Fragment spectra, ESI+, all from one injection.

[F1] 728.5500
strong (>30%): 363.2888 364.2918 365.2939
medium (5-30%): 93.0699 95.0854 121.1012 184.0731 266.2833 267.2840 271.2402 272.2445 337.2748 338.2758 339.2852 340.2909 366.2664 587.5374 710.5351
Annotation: Low-mass fragments fit 121.1012 C9H13+, 95.0854 C7H11+, 93.0699 C7H9+. Retention 58.6 min.

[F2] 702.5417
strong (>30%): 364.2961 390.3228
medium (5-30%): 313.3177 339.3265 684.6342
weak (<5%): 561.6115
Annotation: Composition C39H77NO7P+; not identified further. This scan alone may not settle the call. Retention 58.6 min.

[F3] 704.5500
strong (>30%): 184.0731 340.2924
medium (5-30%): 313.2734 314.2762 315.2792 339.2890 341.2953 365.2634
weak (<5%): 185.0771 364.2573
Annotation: Ion formula probably C39H77NO7P+. The selected precursor is its M+2 isotope peak. (p = 0.68). Retention 58.7 min.

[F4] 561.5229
strong (>30%): 93.0699 [C7H9+] 95.0856 [C7H11+] 97.0648 [C6H9O+] 97.1011 [C7H13+] 107.0854 [C8H11+] 109.1012 [C8H13+] 121.1010 [C9H13+] 135.1167 [C10H15+] 279.2680 [C19H35O+]
medium (5-30%): 91.0543 [C7H7+] 105.0698 [C8H9+] 111.0809 [C7H11O+] 111.1168 [C8H15+] 119.0851 [C9H11+] 123.1168 [C9H15+] 133.1012 [C10H13+] 149.1321 [C11H17+] 264.2673
Annotation: Likely formula C37H68O3 ([M+H]+, ion C37H69O3+). (p = 0.80). Retention 58.8 min.

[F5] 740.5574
strong (>30%): 364.3192 [C23H42NO2+] 377.3543
medium (5-30%): 350.3211 378.3096 390.3251 391.3687 722.6669
weak (<5%): 351.2993 402.3027
Annotation: Composition C42H79NO7P+; not identified further. Class: Glycerophospholipids. This scan alone may not settle the call. (p = 0.97). Retention 59.4 min.

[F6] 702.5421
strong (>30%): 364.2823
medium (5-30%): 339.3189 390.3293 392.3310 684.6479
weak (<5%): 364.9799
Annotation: Composition C39H77NO7P+; not identified further. This scan alone may not settle the call. Retention 59.7 min.

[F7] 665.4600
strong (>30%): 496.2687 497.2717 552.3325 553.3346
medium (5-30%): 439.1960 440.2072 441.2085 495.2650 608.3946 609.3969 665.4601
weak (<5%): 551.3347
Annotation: Ion formula probably C42H64O4P+. The selected precursor is its M+2 isotope peak. Retention 59.7 min.

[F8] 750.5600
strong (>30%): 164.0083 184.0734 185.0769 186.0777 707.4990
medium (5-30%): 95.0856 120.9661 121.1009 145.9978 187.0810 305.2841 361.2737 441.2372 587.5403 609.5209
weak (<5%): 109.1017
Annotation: Low-mass fragments fit 121.1009 C9H13+, 95.0856 C7H11+. Retention 59.8 min.

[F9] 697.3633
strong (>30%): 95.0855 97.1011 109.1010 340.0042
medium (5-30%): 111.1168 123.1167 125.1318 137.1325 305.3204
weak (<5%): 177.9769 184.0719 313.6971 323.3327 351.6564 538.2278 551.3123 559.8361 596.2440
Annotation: Low-mass fragments fit 137.1325 C10H17+, 125.1318 C9H17+, 123.1167 C9H15+, 111.1168 C8H15+, 109.1010 C8H13+, 97.1011 C7H13+, 95.0855 C7H11+. Retention 60.3 min.

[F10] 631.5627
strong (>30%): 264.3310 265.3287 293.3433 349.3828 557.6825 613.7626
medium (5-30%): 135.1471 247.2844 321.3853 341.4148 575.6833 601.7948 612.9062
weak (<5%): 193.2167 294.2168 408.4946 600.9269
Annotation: Composition C41H75O4+; not identified further. This scan alone may not settle the call. Some main peaks are unassigned, so the spectrum may be mixed. Retention 60.3 min.

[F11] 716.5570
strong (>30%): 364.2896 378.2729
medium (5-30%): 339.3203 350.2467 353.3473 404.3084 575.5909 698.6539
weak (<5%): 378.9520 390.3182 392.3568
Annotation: Composition C40H79NO7P+; not identified further. This scan alone may not settle the call. Retention 60.3 min.

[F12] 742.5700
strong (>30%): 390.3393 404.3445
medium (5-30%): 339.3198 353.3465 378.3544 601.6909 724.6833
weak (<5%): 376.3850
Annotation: Ion formula probably C42H81NO7P+. Retention 60.6 min.

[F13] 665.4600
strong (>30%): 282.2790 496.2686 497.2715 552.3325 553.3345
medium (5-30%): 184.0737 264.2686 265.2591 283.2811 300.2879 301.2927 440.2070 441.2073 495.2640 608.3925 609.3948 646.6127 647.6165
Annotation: Ion formula probably C42H64O4P+. The selected precursor is its M+2 isotope peak. Retention 60.7 min.

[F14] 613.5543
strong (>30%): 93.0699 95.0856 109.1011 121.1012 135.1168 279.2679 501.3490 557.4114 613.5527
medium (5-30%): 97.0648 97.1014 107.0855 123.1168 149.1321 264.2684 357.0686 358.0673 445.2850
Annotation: Low-mass fragments fit 149.1321 C11H17+, 135.1168 C10H15+, 123.1168 C9H15+, 121.1012 C9H13+, 109.1011 C8H13+, 107.0855 C8H11+, 97.1014 C7H13+, 95.0856 C7H11+, 93.0699 C7H9+. Retention 60.8 min.

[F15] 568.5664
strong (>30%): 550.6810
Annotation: Ion formula probably C36H74NO3+. Some main peaks are unassigned, so the spectrum may be mixed. Retention 60.8 min.

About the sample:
Species: Homo sapiens
Mass spectrometer: LTQ Orbitrap Velos
Study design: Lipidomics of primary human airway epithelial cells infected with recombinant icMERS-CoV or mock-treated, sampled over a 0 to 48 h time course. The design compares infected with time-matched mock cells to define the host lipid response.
Preparation in this study: MPLEx chloroform/methanol extraction of cells; lipid (organic) phase dried and analysed by reversed-phase LC-MS/MS on LTQ Orbitrap Velos, positive mode, HSS T3 column.
Treatment: icMERS-CoV infection
Method: lipidomics, positive mode, LC-MS/MS, LTQ Orbitrap Velos
Extract: MPLEx chloroform/methanol, lipid phase
Time: 12 h
Material: primary human airway epithelial cells
Dataset: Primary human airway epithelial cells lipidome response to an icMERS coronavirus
